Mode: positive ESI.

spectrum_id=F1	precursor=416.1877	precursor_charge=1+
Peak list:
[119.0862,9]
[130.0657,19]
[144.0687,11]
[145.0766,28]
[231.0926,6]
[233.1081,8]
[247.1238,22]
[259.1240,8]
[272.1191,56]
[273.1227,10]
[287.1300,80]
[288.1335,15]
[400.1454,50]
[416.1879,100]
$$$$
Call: By mass alone: 145.0766 C9H9N2+, 130.0657 C9H8N+, 119.0862 C9H11+. Commonly read as 130.0657 (indole methylene), though other structures fit. No confident formula. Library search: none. Elutes at 590 s.

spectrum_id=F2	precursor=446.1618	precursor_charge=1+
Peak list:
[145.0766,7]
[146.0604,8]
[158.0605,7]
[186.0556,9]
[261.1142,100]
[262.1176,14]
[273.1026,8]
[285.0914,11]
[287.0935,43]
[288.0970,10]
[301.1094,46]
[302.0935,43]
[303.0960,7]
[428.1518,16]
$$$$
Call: Mass differences fit H2O to 428.1518. By mass alone: 146.0604 C9H8NO+, 145.0766 C9H9N2+. Formula candidates: C19H24N7O4S+ 0.09. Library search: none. Elutes at 567 s.

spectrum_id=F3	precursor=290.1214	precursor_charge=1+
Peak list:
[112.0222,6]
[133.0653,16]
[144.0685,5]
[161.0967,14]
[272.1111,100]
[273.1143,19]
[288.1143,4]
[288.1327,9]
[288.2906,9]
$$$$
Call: Mass differences fit H2O to 272.1111. Ion formula probably C16H20NO2S+. Another ion of the same compound would help confirm this. Elutes at 597 s.

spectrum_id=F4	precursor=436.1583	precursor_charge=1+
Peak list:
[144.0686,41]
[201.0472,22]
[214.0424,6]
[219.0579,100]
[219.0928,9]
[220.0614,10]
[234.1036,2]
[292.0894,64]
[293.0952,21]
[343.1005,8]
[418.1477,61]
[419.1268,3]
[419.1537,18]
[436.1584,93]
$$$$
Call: Mass differences fit H2O to 418.1477. C27H23N3OP+; most likely C27H22N3OP as [M+H]+. No structure assigned. Elutes at 591 s.
Structure candidates for C27H22N3OP [M+H]+, most likely first: O=P(c1ccccc1)(c1ccccc1)c1ccccc1NNc1ccc2ccccc2n1 (in silico), p=0.09; O=P(c1ccccc1)(c1ccccc1)N(Nc1ccc2ccccc2n1)c1ccccc1 (in silico), p=0.03; not listed, p=0.88

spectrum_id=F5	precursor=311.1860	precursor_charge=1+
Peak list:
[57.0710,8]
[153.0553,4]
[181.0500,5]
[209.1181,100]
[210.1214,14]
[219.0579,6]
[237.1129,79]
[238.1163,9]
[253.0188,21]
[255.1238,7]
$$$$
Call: C17H27O5+; most likely C17H26O5 as [M+H]+. No structure assigned. Elutes at 567 s.

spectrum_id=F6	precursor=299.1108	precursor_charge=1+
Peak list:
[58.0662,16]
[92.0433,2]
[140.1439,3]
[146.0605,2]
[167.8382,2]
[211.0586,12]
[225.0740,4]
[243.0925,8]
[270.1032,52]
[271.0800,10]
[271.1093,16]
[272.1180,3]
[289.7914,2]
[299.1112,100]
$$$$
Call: Mass differences fit C2H4 to 271.0800. The ion is C12H20NaO7+. Elutes at 596 s.

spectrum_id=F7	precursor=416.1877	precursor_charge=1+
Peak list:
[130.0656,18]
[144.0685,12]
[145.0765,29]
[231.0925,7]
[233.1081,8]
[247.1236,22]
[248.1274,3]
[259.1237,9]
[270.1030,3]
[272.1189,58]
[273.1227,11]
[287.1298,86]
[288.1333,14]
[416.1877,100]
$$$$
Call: By mass alone: 145.0765 C9H9N2+, 130.0656 C9H8N+. Commonly read as 130.0656 (indole methylene), though other structures fit. No confident formula. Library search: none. Elutes at 569 s.

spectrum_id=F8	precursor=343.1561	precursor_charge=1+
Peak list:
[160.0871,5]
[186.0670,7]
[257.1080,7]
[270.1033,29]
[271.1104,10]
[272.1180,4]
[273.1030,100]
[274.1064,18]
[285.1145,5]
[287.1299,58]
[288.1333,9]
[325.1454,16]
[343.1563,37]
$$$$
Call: Mass differences fit H2O to 325.1454. Formula candidates: C21H19N4O+ 0.57. Top candidate: [M+H]+ of C21H18N4O. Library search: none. Elutes at 583 s.

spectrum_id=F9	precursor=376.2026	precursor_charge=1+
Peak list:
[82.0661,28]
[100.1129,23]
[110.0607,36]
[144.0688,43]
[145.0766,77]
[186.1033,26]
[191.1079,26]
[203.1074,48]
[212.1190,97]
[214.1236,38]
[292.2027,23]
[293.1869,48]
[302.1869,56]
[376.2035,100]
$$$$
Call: By mass alone: 145.0766 C9H9N2+, 110.0607 C6H8NO+, 100.1129 C6H14N+. Formula candidates: C23H26N3O2+ 0.33. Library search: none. Elutes at 572 s.

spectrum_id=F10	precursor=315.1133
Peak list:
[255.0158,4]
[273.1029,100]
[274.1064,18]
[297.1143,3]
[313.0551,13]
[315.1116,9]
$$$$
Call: Mass differences fit C2H2O to 273.1029. Formula candidates: C11H25O6P2+ 0.17. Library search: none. Elutes at 570 s.

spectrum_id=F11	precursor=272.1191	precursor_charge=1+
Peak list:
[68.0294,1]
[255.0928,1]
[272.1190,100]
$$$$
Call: Mass differences fit NH3 to 255.0928. C18H14N3+; most likely C18H13N3 as [M+H]+. No structure assigned. Elutes at 566 s.

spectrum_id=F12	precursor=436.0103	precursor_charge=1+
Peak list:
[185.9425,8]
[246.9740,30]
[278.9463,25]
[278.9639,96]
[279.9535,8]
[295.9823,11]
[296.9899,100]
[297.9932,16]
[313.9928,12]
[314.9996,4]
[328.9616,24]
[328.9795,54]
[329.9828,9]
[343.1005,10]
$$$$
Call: Reads as inorganic or metal-containing ion. Elutes at 608 s.

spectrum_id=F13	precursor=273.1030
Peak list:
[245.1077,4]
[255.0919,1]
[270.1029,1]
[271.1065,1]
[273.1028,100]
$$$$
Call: Mass differences fit H2O to 255.0919, CO to 245.1077. Ion formula probably C18H13N2O+. Elutes at 571 s.
Structure candidates for C18H12N2O [M+H]+, most likely first: 11,12-dihydroindolo[2,3-a]carbazol-5-ol, Oc1cc2c3ccccc3[nH]c2c2[nH]c3ccccc3c12, p=0.12; 5,7-dihydroindolo[2,3-b]carbazol-6-ol, Oc1c2[nH]c3ccccc3c2cc2c1[nH]c1ccccc12, p=0.12; O=C1C2=C3Nc4ccccc4C3C=CN2c2ccccc21, p=0.06; 9-(4-hydroxyphenyl)-2,7-phenanthroline, Oc1ccc(-c2cnc3ccc4ccncc4c3c2)cc1, p=0.05; not listed, p=0.65

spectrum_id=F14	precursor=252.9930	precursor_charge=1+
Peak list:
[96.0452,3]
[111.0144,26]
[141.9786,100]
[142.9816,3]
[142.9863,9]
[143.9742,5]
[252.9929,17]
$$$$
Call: Tentatively 2-(pyridin-2-yltrisulfanyl)pyridine, c1ccc(SSSc2ccccn2)nc1 (C10H8N2S3, [M+H]+). Elutes at 566 s.
Structure candidates for C10H8N2S3 [M+H]+, most likely first: 2-(pyridin-2-yltrisulfanyl)pyridine, c1ccc(SSSc2ccccn2)nc1, p=0.52; 3-(pyridin-3-yltrisulfanyl)pyridine, c1cncc(SSSc2cccnc2)c1, p=0.04; 4-(pyridin-4-yltrisulfanyl)pyridine, c1cc(SSSc2ccncc2)ccn1, p=0.03; not listed, p=0.41

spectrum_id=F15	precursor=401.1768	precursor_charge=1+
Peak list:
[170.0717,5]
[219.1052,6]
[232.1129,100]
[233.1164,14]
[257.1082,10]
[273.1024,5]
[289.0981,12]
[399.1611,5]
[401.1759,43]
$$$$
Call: No confident formula. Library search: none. Elutes at 603 s.

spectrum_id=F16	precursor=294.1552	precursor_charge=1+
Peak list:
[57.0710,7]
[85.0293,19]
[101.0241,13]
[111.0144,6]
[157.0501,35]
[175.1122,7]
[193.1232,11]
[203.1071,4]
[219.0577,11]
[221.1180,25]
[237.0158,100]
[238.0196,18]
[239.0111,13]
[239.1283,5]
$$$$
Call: Ion formula probably C12H24NO7+. A better scan would help confirm this. Much of the strong signal is not assigned to this ion. Elutes at 582 s.

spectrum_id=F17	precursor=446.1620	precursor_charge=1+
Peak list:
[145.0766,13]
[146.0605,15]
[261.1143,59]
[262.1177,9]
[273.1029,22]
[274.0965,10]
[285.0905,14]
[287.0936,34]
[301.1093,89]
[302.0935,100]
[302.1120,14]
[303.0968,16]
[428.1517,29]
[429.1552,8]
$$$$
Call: Mass differences fit H2O to 428.1517. By mass alone: 145.0766 C9H9N2+. Formula candidates: C19H24N7O4S+ 0.28. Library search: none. Elutes at 616 s.

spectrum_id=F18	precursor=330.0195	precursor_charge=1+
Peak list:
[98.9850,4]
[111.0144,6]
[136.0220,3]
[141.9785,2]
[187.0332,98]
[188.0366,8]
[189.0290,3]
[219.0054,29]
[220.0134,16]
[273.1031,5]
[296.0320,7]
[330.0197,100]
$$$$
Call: Ion formula probably C15H12N3S3+. Elutes at 598 s.

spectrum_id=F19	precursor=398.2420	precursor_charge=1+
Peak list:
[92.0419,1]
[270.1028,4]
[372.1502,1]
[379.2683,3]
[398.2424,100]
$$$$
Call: Ion formula probably C21H33N3NaO3+. Another ion of the same compound would help confirm this. Elutes at 575 s.

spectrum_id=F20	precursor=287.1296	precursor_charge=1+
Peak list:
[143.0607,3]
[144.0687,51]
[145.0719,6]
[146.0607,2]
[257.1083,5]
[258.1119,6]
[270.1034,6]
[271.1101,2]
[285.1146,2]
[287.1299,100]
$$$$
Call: Mass differences fit NH3 to 270.1034. Ion formula probably C18H15N4+. Elutes at 601 s.

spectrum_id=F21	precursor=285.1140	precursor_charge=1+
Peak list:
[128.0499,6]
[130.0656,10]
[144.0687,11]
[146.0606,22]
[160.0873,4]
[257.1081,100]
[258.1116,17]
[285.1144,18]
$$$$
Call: Ion formula probably C18H13N4+. Elutes at 580 s.

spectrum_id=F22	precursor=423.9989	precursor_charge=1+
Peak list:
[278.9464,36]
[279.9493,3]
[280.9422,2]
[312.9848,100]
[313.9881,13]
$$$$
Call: Reads as inorganic or metal-containing ion. Elutes at 566 s.

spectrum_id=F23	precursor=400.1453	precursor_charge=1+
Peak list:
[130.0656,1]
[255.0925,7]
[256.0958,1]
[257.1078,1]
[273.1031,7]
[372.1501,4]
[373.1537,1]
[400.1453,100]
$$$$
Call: Mass differences fit CO to 372.1501. By mass alone: 130.0656 C9H8N+. No confident formula. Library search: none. Elutes at 597 s.

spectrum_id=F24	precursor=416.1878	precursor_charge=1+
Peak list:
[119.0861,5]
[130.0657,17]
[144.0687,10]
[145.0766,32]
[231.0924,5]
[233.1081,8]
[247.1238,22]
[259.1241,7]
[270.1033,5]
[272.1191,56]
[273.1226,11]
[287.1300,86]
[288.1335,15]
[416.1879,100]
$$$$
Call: By mass alone: 145.0766 C9H9N2+, 130.0657 C9H8N+, 119.0861 C9H11+. Commonly read as 130.0657 (indole methylene), though other structures fit. Formula candidates: C27H22N5+ 0.15. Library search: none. Elutes at 611 s.

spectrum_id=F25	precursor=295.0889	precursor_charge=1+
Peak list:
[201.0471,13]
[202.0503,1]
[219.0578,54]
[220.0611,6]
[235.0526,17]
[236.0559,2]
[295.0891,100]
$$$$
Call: [M+H]+ of C18H15O2P, probably O=P(Oc1ccccc1)(c1ccccc1)c1ccccc1. Elutes at 574 s.
Structure candidates for C18H15O2P [M+H]+, most likely first: O=P(Oc1ccccc1)(c1ccccc1)c1ccccc1, p=0.74; not listed, p=0.26

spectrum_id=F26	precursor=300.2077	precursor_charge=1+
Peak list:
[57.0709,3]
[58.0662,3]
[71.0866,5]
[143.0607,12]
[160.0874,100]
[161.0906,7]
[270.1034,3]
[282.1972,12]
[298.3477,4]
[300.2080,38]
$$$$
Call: Mass differences fit H2O to 282.1972. By mass alone: 160.0874 C9H10N3+, 143.0607 C9H7N2+. Formula candidates: C18H26N3O+ 0.92. Top candidate: [M+H]+ of C18H25N3O. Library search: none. Elutes at 603 s.

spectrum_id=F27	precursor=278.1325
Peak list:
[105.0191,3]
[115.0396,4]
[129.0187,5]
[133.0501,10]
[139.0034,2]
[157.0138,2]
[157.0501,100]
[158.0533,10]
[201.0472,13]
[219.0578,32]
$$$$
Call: [M+H]+ of C12H20O7, probably Triethyl citrate, CCOC(=O)CC(O)(CC(=O)OCC)C(=O)OCC. Likely class: Carboxylic acids and derivatives. The selected precursor is its M+1 isotope peak. Elutes at 601 s.

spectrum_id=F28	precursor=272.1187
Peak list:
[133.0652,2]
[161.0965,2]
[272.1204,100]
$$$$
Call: The ion is C18H14N3+. A better scan would help confirm this. Elutes at 599 s.

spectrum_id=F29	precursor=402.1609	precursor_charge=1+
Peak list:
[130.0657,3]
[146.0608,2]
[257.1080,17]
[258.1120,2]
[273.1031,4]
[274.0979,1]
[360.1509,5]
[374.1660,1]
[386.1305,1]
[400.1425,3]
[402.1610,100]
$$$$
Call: Mass differences fit C2H2O to 360.1509. By mass alone: 130.0657 C9H8N+. Commonly read as 130.0657 (indole methylene), though other structures fit. Formula candidates: C27H20N3O+ 0.15. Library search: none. Elutes at 585 s.

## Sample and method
Source: Homo sapiens
MS platform: Q Exactive
Study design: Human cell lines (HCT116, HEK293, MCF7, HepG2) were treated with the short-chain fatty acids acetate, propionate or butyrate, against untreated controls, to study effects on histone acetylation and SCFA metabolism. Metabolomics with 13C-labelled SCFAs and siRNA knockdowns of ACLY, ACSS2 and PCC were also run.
Material: cultured cells
Title: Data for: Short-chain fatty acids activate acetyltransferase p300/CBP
